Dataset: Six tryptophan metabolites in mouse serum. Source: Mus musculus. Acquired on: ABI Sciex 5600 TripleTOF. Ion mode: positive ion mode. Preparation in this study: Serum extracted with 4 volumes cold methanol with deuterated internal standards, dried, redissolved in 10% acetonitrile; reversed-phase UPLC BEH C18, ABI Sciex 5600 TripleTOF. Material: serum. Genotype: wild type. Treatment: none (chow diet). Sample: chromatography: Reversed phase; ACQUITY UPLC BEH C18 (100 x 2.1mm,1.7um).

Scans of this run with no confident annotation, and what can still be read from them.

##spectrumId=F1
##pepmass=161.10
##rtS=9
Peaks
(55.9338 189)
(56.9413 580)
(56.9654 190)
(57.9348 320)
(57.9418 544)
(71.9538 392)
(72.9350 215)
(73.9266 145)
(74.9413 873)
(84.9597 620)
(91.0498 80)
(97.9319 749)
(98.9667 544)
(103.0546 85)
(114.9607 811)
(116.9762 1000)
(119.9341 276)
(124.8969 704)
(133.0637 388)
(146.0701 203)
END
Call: Reads as inorganic or metal-containing ion. A better scan would help confirm this.

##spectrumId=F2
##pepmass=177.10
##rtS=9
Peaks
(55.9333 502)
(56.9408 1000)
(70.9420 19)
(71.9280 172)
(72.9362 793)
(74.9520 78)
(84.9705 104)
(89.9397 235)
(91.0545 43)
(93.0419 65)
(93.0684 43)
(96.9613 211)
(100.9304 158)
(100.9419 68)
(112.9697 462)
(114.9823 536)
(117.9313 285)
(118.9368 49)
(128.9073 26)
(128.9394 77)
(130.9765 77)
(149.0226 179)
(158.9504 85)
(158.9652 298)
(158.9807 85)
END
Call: Reads as inorganic or metal-containing ion.

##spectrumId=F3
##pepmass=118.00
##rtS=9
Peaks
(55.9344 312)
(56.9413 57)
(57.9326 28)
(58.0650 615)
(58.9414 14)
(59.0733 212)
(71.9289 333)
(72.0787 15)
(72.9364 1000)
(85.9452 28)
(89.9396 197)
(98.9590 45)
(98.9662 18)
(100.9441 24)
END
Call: Reads as inorganic or metal-containing ion.

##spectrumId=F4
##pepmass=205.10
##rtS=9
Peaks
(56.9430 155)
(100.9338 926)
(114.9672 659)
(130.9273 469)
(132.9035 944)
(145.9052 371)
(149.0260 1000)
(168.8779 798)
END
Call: Reads as inorganic or metal-containing ion. A better scan would help confirm this.

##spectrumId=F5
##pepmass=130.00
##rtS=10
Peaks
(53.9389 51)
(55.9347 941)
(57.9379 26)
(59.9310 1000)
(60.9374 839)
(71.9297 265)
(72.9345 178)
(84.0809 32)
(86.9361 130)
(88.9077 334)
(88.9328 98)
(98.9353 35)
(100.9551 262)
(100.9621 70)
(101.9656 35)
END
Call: Reads as inorganic or metal-containing ion.

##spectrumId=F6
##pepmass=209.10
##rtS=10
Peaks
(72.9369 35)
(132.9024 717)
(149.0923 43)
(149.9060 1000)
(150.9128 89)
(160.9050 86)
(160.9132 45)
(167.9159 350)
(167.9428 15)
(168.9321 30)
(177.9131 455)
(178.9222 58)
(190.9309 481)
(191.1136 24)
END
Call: Reads as inorganic or metal-containing ion. The spectrum may be mixed.

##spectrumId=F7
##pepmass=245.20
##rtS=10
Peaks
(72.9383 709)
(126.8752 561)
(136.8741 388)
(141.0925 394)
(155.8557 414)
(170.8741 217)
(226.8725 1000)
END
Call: Reads as inorganic or metal-containing ion. A better scan would help confirm this.

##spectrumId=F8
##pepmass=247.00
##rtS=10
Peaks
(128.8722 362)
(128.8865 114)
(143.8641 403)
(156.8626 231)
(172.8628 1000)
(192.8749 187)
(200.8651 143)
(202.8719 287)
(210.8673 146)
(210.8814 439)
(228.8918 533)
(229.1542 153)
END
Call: Reads as inorganic or metal-containing ion. A better scan would help confirm this.
